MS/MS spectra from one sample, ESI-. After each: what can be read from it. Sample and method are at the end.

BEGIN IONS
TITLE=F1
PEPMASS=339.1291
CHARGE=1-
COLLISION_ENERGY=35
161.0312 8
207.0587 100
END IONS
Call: Best ion formula, uncertain: C13H23O10-. This ion alone may not settle the call. Much of the strong signal is not assigned to this ion. Elutes at 1164 s.

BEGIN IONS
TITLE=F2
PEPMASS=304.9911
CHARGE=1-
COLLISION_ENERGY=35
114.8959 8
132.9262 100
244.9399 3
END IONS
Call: Reads as inorganic or metal-containing ion. Elutes at 980 s.

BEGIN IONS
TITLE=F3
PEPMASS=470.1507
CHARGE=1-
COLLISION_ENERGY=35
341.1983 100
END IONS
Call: Formula candidates: C21H30NO7P2- (score 0.60, explains 59%). The first would be C21H31NO7P2 as [M-H]-. Elutes at 1147 s.

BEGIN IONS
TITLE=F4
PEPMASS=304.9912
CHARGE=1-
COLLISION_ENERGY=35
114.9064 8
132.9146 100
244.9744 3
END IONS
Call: Reads as inorganic or metal-containing ion. Elutes at 983 s.

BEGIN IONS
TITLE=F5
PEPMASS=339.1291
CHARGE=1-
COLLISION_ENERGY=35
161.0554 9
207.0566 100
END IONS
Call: Best ion formula, uncertain: C13H23O10-. This ion alone may not settle the call. Much of the strong signal is not assigned to this ion. Elutes at 1149 s.

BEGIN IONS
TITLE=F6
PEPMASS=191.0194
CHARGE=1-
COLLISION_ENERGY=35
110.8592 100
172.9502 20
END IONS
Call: Reads as inorganic or metal-containing ion. A better scan would help confirm this. The spectrum may be mixed. Elutes at 1214 s.

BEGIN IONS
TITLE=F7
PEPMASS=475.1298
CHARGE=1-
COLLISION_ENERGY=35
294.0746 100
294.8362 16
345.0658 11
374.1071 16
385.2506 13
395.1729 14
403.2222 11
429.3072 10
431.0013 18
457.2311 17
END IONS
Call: Formula candidates: C20H29O9P2- (score 0.70, explains 43%). The first would be C20H30O9P2 as [M-H]-. Elutes at 1114 s.

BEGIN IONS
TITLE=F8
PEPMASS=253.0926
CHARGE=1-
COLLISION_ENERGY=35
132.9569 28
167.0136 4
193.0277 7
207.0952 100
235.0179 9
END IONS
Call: Best ion formula, uncertain: C9H17O8-. Much of the strong signal is not assigned to this ion. Elutes at 968 s.

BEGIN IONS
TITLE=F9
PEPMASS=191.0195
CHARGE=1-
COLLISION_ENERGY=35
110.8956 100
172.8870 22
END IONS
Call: Reads as inorganic or metal-containing ion. The spectrum may be mixed. Elutes at 1207 s.

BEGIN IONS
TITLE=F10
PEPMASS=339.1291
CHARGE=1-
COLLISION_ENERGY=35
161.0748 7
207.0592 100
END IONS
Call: Formula candidates: C17H24ClN2OS- (score 0.11, explains 79%). Elutes at 1179 s.

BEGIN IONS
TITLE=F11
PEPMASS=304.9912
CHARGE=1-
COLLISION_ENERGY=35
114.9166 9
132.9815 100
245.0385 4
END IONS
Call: Reads as inorganic or metal-containing ion. Elutes at 995 s.

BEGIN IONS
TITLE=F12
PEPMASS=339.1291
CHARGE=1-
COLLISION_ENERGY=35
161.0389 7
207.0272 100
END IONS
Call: Best ion formula, uncertain: C13H23O10-. This ion alone may not settle the call. Much of the strong signal is not assigned to this ion. Elutes at 1167 s.

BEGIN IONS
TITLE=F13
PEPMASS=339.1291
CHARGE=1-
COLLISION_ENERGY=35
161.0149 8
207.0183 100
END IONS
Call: Best ion formula, uncertain: C13H23O10-. This ion alone may not settle the call. Much of the strong signal is not assigned to this ion. Elutes at 1170 s.

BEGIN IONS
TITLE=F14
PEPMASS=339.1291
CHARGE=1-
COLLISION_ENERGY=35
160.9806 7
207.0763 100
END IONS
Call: Best ion formula, uncertain: C13H23O10-. This ion alone may not settle the call. Much of the strong signal is not assigned to this ion. Elutes at 1154 s.

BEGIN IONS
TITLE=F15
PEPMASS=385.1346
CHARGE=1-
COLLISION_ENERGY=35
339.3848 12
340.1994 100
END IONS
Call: Best ion formula, uncertain: C14H25O12-. A better scan would help confirm this. Much of the strong signal is not assigned to this ion. Elutes at 1160 s.

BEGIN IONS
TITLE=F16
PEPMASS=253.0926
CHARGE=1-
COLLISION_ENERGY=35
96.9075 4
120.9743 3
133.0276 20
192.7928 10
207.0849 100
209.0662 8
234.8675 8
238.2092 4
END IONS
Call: Best ion formula, uncertain: C9H17O8-. Elutes at 964 s.

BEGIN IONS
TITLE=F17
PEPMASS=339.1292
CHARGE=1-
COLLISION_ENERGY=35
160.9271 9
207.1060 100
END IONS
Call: Best ion formula, uncertain: C13H23O10-. This ion alone may not settle the call. Much of the strong signal is not assigned to this ion. Elutes at 1152 s.

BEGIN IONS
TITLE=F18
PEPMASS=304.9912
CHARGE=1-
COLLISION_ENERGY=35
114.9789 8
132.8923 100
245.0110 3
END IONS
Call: Reads as inorganic or metal-containing ion. Elutes at 1000 s.

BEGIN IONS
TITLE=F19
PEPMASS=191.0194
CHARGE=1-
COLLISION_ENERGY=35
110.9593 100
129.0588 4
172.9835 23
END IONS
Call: Reads as inorganic or metal-containing ion. A better scan would help confirm this. The spectrum may be mixed. Elutes at 1212 s.

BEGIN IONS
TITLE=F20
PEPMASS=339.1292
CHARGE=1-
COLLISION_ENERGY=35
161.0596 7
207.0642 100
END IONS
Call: Best ion formula, uncertain: C13H23O10-. This ion alone may not settle the call. Much of the strong signal is not assigned to this ion. Elutes at 1159 s.

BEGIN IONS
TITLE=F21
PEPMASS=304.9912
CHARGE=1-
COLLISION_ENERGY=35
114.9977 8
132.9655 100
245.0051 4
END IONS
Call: Reads as inorganic or metal-containing ion. Elutes at 998 s.

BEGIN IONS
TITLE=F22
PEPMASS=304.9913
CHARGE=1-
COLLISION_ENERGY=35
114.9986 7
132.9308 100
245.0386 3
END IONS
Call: Reads as inorganic or metal-containing ion. A better scan would help confirm this. Elutes at 993 s.

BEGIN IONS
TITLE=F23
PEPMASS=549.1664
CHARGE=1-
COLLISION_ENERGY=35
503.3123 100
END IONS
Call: Best ion formula, uncertain: C19H33O18-. Much of the strong signal is not assigned to this ion. Elutes at 1176 s.

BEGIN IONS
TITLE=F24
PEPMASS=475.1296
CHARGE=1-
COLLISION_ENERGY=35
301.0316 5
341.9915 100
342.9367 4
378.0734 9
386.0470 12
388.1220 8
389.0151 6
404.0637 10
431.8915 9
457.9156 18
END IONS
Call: Formula candidates: C24H22F3N2O3S- (score 0.41, explains 50%). Elutes at 997 s.

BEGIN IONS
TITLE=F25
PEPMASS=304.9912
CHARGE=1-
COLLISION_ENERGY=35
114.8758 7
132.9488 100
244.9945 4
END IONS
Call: Reads as inorganic or metal-containing ion. A better scan would help confirm this. Elutes at 990 s.

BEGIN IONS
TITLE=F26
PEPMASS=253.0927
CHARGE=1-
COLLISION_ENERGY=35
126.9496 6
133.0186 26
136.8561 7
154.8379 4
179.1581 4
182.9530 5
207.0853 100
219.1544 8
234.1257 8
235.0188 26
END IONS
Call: Best ion formula, uncertain: C9H17O8-. Elutes at 973 s.

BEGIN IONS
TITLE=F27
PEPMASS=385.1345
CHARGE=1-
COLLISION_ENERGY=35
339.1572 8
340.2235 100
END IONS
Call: Best ion formula, uncertain: C14H25O12-. A better scan would help confirm this. Much of the strong signal is not assigned to this ion. Elutes at 1162 s.

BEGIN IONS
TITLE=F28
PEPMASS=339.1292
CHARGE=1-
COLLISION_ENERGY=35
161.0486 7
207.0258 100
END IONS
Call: Best ion formula, uncertain: C13H23O10-. This ion alone may not settle the call. Much of the strong signal is not assigned to this ion. Elutes at 1162 s.

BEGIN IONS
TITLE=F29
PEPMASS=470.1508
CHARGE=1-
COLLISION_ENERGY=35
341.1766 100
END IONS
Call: Unknown. Elutes at 1134 s.

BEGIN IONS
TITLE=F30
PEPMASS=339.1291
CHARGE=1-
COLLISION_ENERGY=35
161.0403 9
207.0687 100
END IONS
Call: Best ion formula, uncertain: C13H23O10-. This ion alone may not settle the call. Much of the strong signal is not assigned to this ion. Elutes at 1157 s.

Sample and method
Listed for the study as a whole: Petroselinum crispum, blank sample
Instrument: LTQ-FT (Thermo Fisher Scientific)
Sample metadata: tissue: root; cultivar: Paramount; organism: Petroselinum crispum
Title: LC-MS analysis of parsley
